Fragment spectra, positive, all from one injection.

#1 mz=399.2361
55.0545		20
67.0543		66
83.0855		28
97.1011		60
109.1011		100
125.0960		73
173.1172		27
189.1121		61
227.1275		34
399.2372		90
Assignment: Ion C21H35O7+, likely [M+H]+ of C21H34O7; structure open. This scan alone may not settle the call. Confidence 0.77. Retention time: 304 s.
Assigned peaks: 55.0545 C4H7+; 67.0543 C5H7+; 83.0855 C6H11+; 97.1011 C7H13+; 109.1011 C8H13+; 125.0960 C8H13O+; 173.1172 C9H17O3+; 189.1121 C9H17O4+; 227.1275 C12H19O4+; 399.2372 C21H35O7+ (precursor)

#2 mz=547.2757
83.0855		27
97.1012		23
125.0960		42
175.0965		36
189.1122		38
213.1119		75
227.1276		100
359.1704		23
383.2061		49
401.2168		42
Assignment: Ion formula probably C26H43O12+. This ion alone may not settle the call. Confidence 0.67. Retention time: 304 s.
Assigned peaks: 83.0855 C6H11+; 97.1012 C7H13+; 125.0960 C8H13O+; 175.0965 C8H15O4+; 189.1122 C9H17O4+; 213.1119 C11H17O4+; 227.1276 C12H19O4+; 359.1704 C17H27O8+; 383.2061 C20H31O7+; 401.2168 C20H33O8+

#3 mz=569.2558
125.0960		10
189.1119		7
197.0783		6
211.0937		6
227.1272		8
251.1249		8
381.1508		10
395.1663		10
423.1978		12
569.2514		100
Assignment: Losses from the precursor: C6H10O4 to 423.1978. Small ions: 125.0960 C8H13O+. Ranked ion formulas (unconfirmed): C26H42NaO12+ 0.40. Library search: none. Retention time: 305 s.

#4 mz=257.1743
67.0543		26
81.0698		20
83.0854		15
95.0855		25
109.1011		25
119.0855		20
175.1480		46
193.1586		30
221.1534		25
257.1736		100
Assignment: A weak lead: FA 14:2;O2, C14H24O4, [M+H]+. Confidence 0.63. Retention time: 305 s.
Assigned peaks: 67.0543 C5H7+; 81.0698 C6H9+; 83.0854 C6H11+; 95.0855 C7H11+; 109.1011 C8H13+; 119.0855 C9H11+; 175.1480 C13H19+ (CH6O4 lost); 193.1586 C13H21O+ (CH2O2 + H2O lost); 221.1534 C14H21O2+ (2 H2O lost); 257.1736 C14H25O4+ (precursor)

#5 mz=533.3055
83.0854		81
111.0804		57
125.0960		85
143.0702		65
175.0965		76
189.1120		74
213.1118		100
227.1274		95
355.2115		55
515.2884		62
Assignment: Small ions: 143.0702 C7H11O3+, 125.0960 C8H13O+, 111.0804 C7H11O+, 83.0854 C6H11+. Ranked ion formulas (unconfirmed): C25H45N2O10+ 0.13. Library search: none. Retention time: 306 s.

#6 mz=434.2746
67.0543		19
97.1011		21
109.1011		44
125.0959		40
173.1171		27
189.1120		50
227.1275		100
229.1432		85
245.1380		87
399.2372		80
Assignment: Ion C21H40NO8+, likely [M+NH4]+ of C21H36O8; structure open. Confidence 0.98. Retention time: 306 s.
Assigned peaks: 67.0543 C5H7+; 97.1011 C7H13+; 109.1011 C8H13+; 125.0959 C8H13O+; 173.1171 C9H17O3+; 189.1120 C9H17O4+; 227.1275 C12H19O4+; 229.1432 C12H21O4+; 245.1380 C12H21O5+; 399.2372 C21H35O7+ (H2O + NH3 lost)

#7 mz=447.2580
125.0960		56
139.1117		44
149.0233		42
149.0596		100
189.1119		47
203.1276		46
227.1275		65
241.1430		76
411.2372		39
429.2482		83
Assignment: Ion formula probably C22H39O9+. Retention time: 306 s.
Assigned peaks: 125.0960 C8H13O+; 139.1117 C9H15O+; 149.0233 C8H5O3+; 149.0596 C9H9O2+; 189.1119 C9H17O4+; 203.1276 C10H19O4+; 227.1275 C12H19O4+; 241.1430 C13H21O4+; 411.2372 C22H35O7+ (2 H2O lost); 429.2482 C22H37O8+ (H2O lost)

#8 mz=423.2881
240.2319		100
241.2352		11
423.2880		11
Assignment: Likely CCCCCCCCCCCC(=O)NCCC[N+](C)(C)CC(O)CS(=O)(=O)[O-] or a close isomer (C20H42N2O5S, [M+H]+). Likely class: Fatty Acyls. Confidence 0.77. Retention time: 307 s.
Ranked candidates for C20H42N2O5S [M+H]+: CCCCCCCCCCCC(=O)NCCC[N+](C)(C)CC(O)CS(=O)(=O)[O-] (77%); not listed (23%)
Assigned peaks: 240.2319 C15H30NO+; 423.2880 C20H43N2O5S+ (precursor)

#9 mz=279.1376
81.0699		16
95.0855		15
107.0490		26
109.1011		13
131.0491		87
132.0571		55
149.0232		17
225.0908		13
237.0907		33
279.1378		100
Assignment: Ion formula probably C19H19O2+. Confidence 0.68. Retention time: 308 s.
Assigned peaks: 81.0699 C6H9+; 95.0855 C7H11+; 107.0490 C7H7O+; 109.1011 C8H13+; 131.0491 C9H7O+; 132.0571 C9H8O+•; 225.0908 C15H13O2+ (C4H6 lost); 237.0907 C16H13O2+ (C3H6 lost); 279.1378 C19H19O2+ (precursor)

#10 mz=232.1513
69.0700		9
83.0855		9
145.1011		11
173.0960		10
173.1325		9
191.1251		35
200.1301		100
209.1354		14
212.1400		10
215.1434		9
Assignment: Formula: undetermined. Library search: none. Retention time: 309 s.

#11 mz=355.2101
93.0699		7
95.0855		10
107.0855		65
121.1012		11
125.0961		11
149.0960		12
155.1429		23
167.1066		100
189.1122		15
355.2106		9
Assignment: Ion C19H31O6+, likely [M+H]+ of C19H30O6; structure open. Confidence 0.86. Retention time: 310 s.
Assigned peaks: 93.0699 C7H9+; 95.0855 C7H11+; 107.0855 C8H11+; 121.1012 C9H13+; 125.0961 C8H13O+; 149.0960 C10H13O+; 155.1429 C10H19O+; 167.1066 C10H15O2+; 189.1122 C9H17O4+; 355.2106 C19H31O6+ (precursor)

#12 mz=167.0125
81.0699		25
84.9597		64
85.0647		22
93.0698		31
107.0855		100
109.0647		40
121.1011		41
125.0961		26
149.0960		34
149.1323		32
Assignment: Reads as inorganic or metal-containing ion. This scan alone may not settle the call. Confidence 0.78. Retention time: 311 s.

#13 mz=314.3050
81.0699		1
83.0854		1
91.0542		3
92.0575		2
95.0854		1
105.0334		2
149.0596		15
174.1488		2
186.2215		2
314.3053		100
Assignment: Ion C19H40NO2+, likely [M]+ of C19H40NO2; structure open. Retention time: 311 s.

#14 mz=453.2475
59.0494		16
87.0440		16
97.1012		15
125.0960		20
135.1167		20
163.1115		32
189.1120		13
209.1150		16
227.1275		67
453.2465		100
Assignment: Ion formula probably C24H37O8+. This ion alone may not settle the call. Confidence 0.82. Retention time: 312 s.
Assigned peaks: 59.0494 C3H7O+; 87.0440 C4H7O2+; 97.1012 C7H13+; 125.0960 C8H13O+; 135.1167 C10H15+; 163.1115 C11H15O+; 189.1120 C9H17O4+; 227.1275 C12H19O4+; 453.2465 C24H37O8+ (precursor)

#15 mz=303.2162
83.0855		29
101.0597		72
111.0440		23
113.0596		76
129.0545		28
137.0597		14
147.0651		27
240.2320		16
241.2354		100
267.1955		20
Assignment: Ion C16H31O5+, likely [M+H]+ of C16H30O5; structure open. Confidence 0.94. Retention time: 312 s.
Assigned peaks: 83.0855 C6H11+; 101.0597 C5H9O2+; 111.0440 C6H7O2+; 113.0596 C6H9O2+; 129.0545 C6H9O3+; 137.0597 C8H9O2+; 147.0651 C6H11O4+; 267.1955 C16H27O3+ (2 H2O lost)

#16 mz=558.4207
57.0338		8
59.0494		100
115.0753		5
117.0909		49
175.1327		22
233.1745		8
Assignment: Likely PPG (9), CC(O)COC(C)COC(C)COC(C)COC(C)COC(C)COC(C)COC(C)COC(C)CO (C27H56O10, [M+NH4]+). Confidence 0.88. Retention time: 312 s.
Ranked candidates for C27H56O10 [M+NH4]+: PPG (9), CC(O)COC(C)COC(C)COC(C)COC(C)COC(C)COC(C)COC(C)COC(C)CO (88%); not listed (12%)
Assigned peaks: 57.0338 C3H5O+; 59.0494 C3H7O+; 115.0753 C6H11O2+; 117.0909 C6H13O2+; 175.1327 C9H19O3+; 233.1745 C12H25O4+

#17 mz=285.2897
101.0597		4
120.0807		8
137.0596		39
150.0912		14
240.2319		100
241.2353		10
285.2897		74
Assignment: Likely N-[3-(Dimethylamino)propyl]dodecanamide, CCCCCCCCCCCC(=O)NCCCN(C)C or a close isomer (C17H36N2O, [M+H]+). Confidence 0.76. Retention time: 312 s.
Ranked candidates for C17H36N2O [M+H]+: N-[3-(Dimethylamino)propyl]dodecanamide, CCCCCCCCCCCC(=O)NCCCN(C)C (76%); not listed (24%)
Assigned peaks: 240.2319 C15H30NO+ (C2H7N lost); 285.2897 C17H37N2O+ (precursor)

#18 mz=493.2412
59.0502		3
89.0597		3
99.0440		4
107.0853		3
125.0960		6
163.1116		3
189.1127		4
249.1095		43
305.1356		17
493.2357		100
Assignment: Small ions: 163.1116 C11H15O+, 125.0960 C8H13O+, 107.0853 C8H11+, 99.0440 C5H7O2+, 89.0597 C4H9O2+. Formula: undetermined. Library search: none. Retention time: 312 s.

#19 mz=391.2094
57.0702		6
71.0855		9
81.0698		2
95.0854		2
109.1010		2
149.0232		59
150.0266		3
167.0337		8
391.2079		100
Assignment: Ion formula probably C20H32NaO6+. Confidence 0.67. Retention time: 313 s.
Assigned peaks: 57.0702 C4H9+; 71.0855 C5H11+; 149.0232 C8H5O3+; 167.0337 C8H7O4+; 391.2079 C20H32NaO6+ (precursor)

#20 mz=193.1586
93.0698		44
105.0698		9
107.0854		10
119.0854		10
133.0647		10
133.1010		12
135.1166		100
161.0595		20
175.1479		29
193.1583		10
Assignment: Ion C13H21O+, likely [M+H]+ of C13H20O; structure open. Confidence 0.79. Retention time: 313 s.
Ranked candidates for C13H20O [M+H]+: Ionone, CC(=O)C=CC1C(C)=CCCC1(C)C (5%); 1-(3-methyl-6-prop-1-en-2-ylcyclohex-2-en-1-yl)propan-2-one, C=C(C)C1CCC(C)=CC1CC(C)=O (5%); pseudoionone, CC(=O)C=CC=C(C)CCC=C(C)C (4%); not listed (86%)
Assigned peaks: 93.0698 C7H9+; 105.0698 C8H9+ (C5H12O lost); 107.0854 C8H11+ (C5H10O lost); 119.0854 C9H11+ (C4H10O lost); 133.1010 C10H13+ (C3H8O lost); 135.1166 C10H15+ (C3H6O lost); 175.1479 C13H19+ (H2O lost); 193.1583 C13H21O+ (precursor)

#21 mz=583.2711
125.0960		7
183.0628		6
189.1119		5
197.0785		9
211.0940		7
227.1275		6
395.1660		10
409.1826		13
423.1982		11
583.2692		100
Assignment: Ion formula probably C27H44NaO12+. Confidence 0.56. Retention time: 313 s.
Assigned peaks: 125.0960 C8H13O+; 183.0628 C7H12NaO4+; 189.1119 C9H17O4+; 197.0785 C8H14NaO4+; 211.0940 C9H16NaO4+; 227.1275 C12H19O4+; 395.1660 C18H28NaO8+; 409.1826 C19H30NaO8+; 423.1982 C20H32NaO8+; 583.2692 C27H44NaO12+ (precursor)

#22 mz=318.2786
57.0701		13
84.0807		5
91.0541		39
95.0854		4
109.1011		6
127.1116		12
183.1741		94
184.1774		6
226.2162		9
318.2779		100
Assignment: Ion C21H36NO+, likely [M]+ of C21H36NO; structure open. Confidence 0.77. Retention time: 315 s.
Ranked candidates for C21H36NO [M]+: CCCCCCCC(=O)CCCC[N+](C)(C)Cc1ccccc1 (in silico) (19%); not listed (81%)
Assigned peaks: 57.0701 C4H9+; 84.0807 C5H10N+; 91.0541 C7H7+; 95.0854 C7H11+; 109.1011 C8H13+; 127.1116 C8H15O+; 183.1741 C12H23O+; 226.2162 C14H28NO+ (C7H8 lost); 318.2779 C21H36NO+ (precursor)

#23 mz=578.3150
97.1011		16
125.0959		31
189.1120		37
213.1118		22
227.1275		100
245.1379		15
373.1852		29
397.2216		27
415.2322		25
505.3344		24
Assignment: Ion formula probably C27H48NO12+. Retention time: 315 s.
Assigned peaks: 97.1011 C7H13+; 125.0959 C8H13O+; 189.1120 C9H17O4+; 213.1118 C11H17O4+; 227.1275 C12H19O4+; 245.1379 C12H21O5+; 373.1852 C18H29O8+; 397.2216 C21H33O7+; 415.2322 C21H35O8+

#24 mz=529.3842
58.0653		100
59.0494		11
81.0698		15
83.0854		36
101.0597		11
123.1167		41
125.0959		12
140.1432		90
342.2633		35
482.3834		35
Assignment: Ion C28H53N2O7+, likely [M+H]+ of C28H52N2O7; structure open. Confidence 0.84. Retention time: 315 s.
Assigned peaks: 58.0653 C3H8N+; 59.0494 C3H7O+; 81.0698 C6H9+; 83.0854 C6H11+; 101.0597 C5H9O2+; 123.1167 C9H15+; 125.0959 C8H13O+; 140.1432 C9H18N+; 342.2633 C19H36NO4+

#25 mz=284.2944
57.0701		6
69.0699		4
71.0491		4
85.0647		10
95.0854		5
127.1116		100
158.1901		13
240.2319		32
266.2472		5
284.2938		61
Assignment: Ion C18H38NO+, likely [M+H]+ of C18H37NO; structure open. Confidence 0.80. Retention time: 316 s.
Assigned peaks: 57.0701 C4H9+; 69.0699 C5H9+; 71.0491 C4H7O+; 85.0647 C5H9O+; 95.0854 C7H11+; 127.1116 C8H15O+; 158.1901 C10H24N+; 240.2319 C15H30NO+ (C3H8 lost); 284.2938 C18H38NO+ (precursor)

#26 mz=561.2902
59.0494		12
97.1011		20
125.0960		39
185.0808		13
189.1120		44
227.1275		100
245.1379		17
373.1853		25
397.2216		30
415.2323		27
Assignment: Ion formula probably C27H45O12+. Retention time: 316 s.
Assigned peaks: 59.0494 C3H7O+; 97.1011 C7H13+; 125.0960 C8H13O+; 185.0808 C9H13O4+; 189.1120 C9H17O4+; 227.1275 C12H19O4+; 245.1379 C12H21O5+; 373.1853 C18H29O8+; 397.2216 C21H33O7+; 415.2323 C21H35O8+

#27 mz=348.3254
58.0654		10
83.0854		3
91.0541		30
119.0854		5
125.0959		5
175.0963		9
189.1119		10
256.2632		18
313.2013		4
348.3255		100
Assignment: Ion C23H42NO+, likely [M]+ of C23H42NO; structure open. Confidence 0.83. Retention time: 316 s.
Ranked candidates for C23H42NO [M]+: C[N+](C)(CCCCCCCCCCCCCCO)Cc1ccccc1 (in silico) (18%); not listed (82%)
Assigned peaks: 58.0654 C3H8N+; 83.0854 C6H11+; 91.0541 C7H7+; 119.0854 C9H11+; 125.0959 C8H13O+; 256.2632 C16H34NO+ (C7H8 lost); 348.3255 C23H42NO+ (precursor)

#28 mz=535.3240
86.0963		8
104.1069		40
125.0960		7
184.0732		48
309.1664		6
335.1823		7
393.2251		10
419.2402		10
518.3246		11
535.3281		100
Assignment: Small ions: 125.0960 C8H13O+, 104.1069 C5H14NO+, 86.0963 C5H12N+. Commonly read as 104.1069 (choline), though other structures fit. Formula: undetermined. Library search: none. Retention time: 317 s.

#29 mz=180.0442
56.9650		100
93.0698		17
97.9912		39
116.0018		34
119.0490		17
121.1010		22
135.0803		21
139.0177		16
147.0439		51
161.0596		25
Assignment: Formula: undetermined. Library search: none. Retention time: 318 s.

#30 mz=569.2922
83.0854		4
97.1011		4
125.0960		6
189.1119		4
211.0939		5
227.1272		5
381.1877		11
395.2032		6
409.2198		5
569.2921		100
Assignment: Ion formula probably C27H46NaO11+. Confidence 0.64. Retention time: 318 s.
Assigned peaks: 83.0854 C6H11+; 97.1011 C7H13+; 125.0960 C8H13O+; 189.1119 C9H17O4+; 211.0939 C9H16NaO4+; 227.1272 C12H19O4+; 381.1877 C18H30NaO7+; 395.2032 C19H32NaO7+; 409.2198 C20H34NaO7+; 569.2921 C27H46NaO11+ (precursor)

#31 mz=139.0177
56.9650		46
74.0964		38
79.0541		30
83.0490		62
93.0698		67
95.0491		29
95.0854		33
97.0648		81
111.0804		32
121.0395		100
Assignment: Formula: undetermined. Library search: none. Retention time: 318 s.

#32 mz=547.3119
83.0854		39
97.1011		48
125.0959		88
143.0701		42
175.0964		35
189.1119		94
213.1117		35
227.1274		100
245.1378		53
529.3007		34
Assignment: Ion formula probably C27H47O11+. Retention time: 319 s.
Assigned peaks: 83.0854 C6H11+; 97.1011 C7H13+; 125.0959 C8H13O+; 143.0701 C7H11O3+; 175.0964 C8H15O4+; 189.1119 C9H17O4+; 213.1117 C11H17O4+; 227.1274 C12H19O4+; 245.1378 C12H21O5+; 529.3007 C27H45O10+ (H2O lost)

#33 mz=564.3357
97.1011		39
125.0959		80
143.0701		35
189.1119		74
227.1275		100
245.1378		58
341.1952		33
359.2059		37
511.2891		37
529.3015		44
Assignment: Ion formula probably C27H50NO11+. Retention time: 319 s.
Assigned peaks: 97.1011 C7H13+; 125.0959 C8H13O+; 143.0701 C7H11O3+; 189.1119 C9H17O4+; 227.1275 C12H19O4+; 245.1378 C12H21O5+; 341.1952 C18H29O6+; 359.2059 C18H31O7+; 511.2891 C27H43O9+ (2 H2O + NH3 lost); 529.3015 C27H45O10+ (H2O + NH3 lost)

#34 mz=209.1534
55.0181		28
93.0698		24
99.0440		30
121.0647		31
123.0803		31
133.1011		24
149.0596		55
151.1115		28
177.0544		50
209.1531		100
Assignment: Ion C13H21O2+, likely [M+H]+ of C13H20O2; structure open. Confidence 0.92. Retention time: 320 s.
Assigned peaks: 55.0181 C3H3O+; 93.0698 C7H9+; 99.0440 C5H7O2+; 121.0647 C8H9O+ (C5H12O lost); 123.0803 C8H11O+ (C5H10O lost); 133.1011 C10H13+ (C3H8O2 lost); 151.1115 C10H15O+ (C3H6O lost); 209.1531 C13H21O2+ (precursor)

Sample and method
MS platform: Q Exactive
Run type: pooled QC
Method: C18 positive ESI Q Exactive Plus
Project: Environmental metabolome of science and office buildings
